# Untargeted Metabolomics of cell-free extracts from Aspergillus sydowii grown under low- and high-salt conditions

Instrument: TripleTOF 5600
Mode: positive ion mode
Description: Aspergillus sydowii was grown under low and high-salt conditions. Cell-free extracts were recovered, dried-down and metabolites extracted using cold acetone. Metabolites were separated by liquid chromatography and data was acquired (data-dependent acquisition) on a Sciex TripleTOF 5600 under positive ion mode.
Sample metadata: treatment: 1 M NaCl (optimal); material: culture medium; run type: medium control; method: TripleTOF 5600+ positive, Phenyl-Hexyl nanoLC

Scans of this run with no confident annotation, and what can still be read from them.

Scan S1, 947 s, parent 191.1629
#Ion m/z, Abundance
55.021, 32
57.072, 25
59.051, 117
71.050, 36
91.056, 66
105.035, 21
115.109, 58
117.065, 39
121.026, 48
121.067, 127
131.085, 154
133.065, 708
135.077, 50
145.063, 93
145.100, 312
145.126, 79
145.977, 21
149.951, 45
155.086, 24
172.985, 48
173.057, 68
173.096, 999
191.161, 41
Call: Ion formula probably C10H23O3+. This spectrum alone may not be enough to confirm it. Much of the strong signal is not assigned to this ion.

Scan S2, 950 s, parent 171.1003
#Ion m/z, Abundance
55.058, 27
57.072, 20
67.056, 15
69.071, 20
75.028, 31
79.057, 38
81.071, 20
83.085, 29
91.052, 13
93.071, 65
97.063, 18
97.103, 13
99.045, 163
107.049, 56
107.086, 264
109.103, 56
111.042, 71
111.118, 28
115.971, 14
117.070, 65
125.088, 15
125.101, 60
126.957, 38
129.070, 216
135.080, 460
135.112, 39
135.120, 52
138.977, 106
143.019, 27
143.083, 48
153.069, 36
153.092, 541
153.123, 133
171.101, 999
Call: Ion C9H15O3+, likely [M+H]+ of C9H14O3; structure open.
Peak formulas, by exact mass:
171.101 C9H15O3+ precursor
153.092 C9H13O2+
135.080 C9H11O+
117.070 C9H9+
111.042 C6H7O2+
109.103 C8H13+
107.086 C8H11+
107.049 C7H7O+
99.045 C5H7O2+
93.071 C7H9+
83.085 C6H11+
Candidates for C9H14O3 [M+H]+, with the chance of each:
5-[(1R)-1-hydroxybutyl]-3-methylideneoxolan-2-one, C=C1CC(C(O)CCC)OC1=O (0.08)
Myrotheciumone A, CC1C2CC(=O)OC2CC1(C)O (0.03)
Aspilactonol A, CC(O)CCC1=CC(C)OC1=O (0.03)
other (0.86)

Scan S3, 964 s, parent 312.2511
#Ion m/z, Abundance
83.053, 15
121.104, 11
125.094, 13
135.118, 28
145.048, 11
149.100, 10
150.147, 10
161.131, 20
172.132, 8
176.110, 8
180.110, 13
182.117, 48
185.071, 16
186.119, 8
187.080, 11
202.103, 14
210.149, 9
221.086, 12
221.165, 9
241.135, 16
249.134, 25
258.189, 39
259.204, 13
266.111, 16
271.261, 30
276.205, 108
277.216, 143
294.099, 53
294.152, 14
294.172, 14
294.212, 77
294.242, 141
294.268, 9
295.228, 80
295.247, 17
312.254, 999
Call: Ion formula probably C18H34NO3+.
Peak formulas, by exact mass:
312.254 C18H34NO3+ precursor
295.228 C18H31O3+
294.242 C18H32NO2+
277.216 C18H29O2+
259.204 C18H27O+
210.149 C12H20NO2+
182.117 C10H16NO2+
172.132 C9H18NO2+
161.131 C12H17+
135.118 C10H15+
Candidates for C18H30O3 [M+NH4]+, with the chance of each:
OPC-8, CCC=CCC1C(=O)CCC1CCCCCCCC(=O)O (0.07)
other (0.93)

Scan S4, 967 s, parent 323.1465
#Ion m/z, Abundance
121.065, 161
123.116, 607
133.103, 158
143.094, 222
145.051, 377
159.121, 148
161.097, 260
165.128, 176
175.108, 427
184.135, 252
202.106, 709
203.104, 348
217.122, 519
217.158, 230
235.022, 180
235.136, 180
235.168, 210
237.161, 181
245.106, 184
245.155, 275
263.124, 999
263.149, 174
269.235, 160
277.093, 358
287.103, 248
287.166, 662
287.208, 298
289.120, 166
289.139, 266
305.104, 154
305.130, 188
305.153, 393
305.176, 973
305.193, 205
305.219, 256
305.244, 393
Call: Ion formula probably C15H24NaO6+. This spectrum alone may not be enough to confirm it.

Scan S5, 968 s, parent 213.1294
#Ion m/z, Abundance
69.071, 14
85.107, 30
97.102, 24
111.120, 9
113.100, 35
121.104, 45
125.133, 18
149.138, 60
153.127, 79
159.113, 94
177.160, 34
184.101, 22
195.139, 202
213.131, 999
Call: Fragments with one fitting formula: 125.133 C9H17+, 69.071 C5H9+. No formula scored well. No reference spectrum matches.

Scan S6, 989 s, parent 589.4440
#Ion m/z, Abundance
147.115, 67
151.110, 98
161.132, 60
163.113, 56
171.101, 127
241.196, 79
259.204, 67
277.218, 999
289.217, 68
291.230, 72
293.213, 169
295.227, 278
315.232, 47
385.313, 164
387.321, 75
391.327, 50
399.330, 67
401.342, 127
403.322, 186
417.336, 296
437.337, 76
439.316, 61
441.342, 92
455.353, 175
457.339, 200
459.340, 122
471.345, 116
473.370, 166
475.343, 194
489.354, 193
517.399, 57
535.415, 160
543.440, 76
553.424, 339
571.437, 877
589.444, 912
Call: Ion formula probably C36H61O6+.
Peak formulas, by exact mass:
589.444 C36H61O6+ precursor
571.437 C36H59O5+
553.424 C36H57O4+
543.440 C35H59O4+
535.415 C36H55O3+
517.399 C36H53O2+
489.354 C30H49O5+
475.343 C29H47O5+
471.345 C30H47O4+
455.353 C30H47O3+
417.336 C27H45O3+
403.322 C26H43O3+
401.342 C27H45O2+
399.330 C27H43O2+
385.313 C26H41O2+
315.232 C21H31O2+
295.227 C18H31O3+
293.213 C18H29O3+
291.230 C19H31O2+
289.217 C19H29O2+
277.218 C18H29O2+
259.204 C18H27O+
241.196 C18H25+
171.101 C9H15O3+
163.113 C11H15O+
161.132 C12H17+
151.110 C10H15O+
147.115 C11H15+

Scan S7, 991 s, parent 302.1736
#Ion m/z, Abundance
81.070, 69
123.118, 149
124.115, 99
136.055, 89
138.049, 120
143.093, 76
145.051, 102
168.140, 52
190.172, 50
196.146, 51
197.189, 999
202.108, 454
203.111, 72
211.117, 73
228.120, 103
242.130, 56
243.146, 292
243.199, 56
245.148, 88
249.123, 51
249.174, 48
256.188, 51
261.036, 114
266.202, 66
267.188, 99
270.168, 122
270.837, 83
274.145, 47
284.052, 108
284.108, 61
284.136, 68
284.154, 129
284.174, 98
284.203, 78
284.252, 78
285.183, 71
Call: Fragments with one fitting formula: 168.140 C10H18NO+, 123.118 C9H15+. No formula scored well. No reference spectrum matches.

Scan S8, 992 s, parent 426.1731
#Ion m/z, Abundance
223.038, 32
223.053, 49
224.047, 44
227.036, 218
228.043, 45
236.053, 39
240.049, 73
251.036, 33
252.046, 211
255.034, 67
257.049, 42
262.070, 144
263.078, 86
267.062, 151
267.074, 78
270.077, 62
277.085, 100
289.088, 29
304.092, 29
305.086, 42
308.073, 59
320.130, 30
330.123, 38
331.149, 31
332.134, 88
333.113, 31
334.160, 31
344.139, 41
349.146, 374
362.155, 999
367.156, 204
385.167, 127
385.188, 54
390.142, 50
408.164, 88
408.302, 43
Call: Precursor loses CH2O2 + H2O to 362.155. No formula scored well. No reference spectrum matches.

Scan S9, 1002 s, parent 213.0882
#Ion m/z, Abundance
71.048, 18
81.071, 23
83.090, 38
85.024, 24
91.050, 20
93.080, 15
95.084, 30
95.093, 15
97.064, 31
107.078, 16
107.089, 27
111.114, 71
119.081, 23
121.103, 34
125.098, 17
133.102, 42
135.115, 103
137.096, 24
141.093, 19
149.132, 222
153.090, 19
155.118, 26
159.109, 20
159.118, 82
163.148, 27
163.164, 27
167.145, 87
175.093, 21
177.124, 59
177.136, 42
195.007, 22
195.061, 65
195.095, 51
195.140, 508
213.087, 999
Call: Composition C12H14NaO2+; not identified further. This ion alone may not settle the call.

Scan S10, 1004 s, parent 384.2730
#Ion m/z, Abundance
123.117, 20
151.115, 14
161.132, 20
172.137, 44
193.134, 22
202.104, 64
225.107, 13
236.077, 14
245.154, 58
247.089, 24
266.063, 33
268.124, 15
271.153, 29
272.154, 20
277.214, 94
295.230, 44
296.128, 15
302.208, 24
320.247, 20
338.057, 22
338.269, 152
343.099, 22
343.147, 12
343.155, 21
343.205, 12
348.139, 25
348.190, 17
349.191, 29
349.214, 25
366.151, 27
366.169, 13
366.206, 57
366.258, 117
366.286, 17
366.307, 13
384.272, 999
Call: Precursor loses CH2O2 to 338.269. Fragments with one fitting formula: 123.117 C9H15+. No formula scored well. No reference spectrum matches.

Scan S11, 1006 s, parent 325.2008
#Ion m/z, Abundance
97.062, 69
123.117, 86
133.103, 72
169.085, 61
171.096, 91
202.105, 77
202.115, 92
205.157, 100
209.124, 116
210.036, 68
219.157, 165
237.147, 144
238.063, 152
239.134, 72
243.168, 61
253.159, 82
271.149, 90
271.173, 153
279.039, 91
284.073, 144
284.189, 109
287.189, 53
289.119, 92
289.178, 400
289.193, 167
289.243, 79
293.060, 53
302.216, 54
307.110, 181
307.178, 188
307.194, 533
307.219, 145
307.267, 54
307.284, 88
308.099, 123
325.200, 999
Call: Ion formula probably C18H29O5+.

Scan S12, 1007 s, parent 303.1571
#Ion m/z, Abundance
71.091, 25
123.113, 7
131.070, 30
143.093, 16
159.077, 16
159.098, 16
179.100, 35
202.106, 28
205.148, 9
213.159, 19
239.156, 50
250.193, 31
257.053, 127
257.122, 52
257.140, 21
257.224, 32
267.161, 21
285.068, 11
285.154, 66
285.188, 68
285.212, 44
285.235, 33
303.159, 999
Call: Ion formula probably C16H24NaO4+. This ion alone may not settle the call.

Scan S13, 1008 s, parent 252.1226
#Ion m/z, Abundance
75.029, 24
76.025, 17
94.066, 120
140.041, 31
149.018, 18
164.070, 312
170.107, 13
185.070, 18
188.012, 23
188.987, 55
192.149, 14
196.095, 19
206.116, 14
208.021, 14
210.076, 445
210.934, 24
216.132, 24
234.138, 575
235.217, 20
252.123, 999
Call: Precursor loses C3H6 to 210.076. Fragments with one fitting formula: 94.066 C6H8N+. No formula scored well. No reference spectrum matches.

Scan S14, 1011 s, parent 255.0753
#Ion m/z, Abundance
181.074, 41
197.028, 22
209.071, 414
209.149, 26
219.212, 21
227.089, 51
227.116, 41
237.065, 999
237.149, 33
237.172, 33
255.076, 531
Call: Precursor loses H2O to 237.065, CH2O2 to 209.071. Tentative formulas, best first: C14H11N2O3+ 0.93. Top candidate: [M+H]+ of C14H10N2O3. Assuming C14H11N2O3+: fragments: 237.065 C14H9N2O2+, 209.071 C13H9N2O+. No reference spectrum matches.

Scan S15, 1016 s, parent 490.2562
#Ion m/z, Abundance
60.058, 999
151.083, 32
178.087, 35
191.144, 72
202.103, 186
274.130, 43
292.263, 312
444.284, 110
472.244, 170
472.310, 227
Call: Precursor loses H2O to 472.244. Tentative formulas, best first: C22H40N3O7S+ 0.13. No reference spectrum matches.

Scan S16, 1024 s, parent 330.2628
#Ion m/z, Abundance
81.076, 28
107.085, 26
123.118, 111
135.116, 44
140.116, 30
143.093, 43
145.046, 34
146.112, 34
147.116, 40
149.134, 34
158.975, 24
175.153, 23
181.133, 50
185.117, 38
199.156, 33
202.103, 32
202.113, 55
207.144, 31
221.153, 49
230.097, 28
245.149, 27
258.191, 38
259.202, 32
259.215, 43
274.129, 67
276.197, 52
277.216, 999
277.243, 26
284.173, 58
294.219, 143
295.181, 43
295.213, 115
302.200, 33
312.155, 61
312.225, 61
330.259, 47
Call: Ion formula probably C18H36NO4+.
Peak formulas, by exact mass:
277.216 C18H29O2+
135.116 C10H15+
123.118 C9H15+
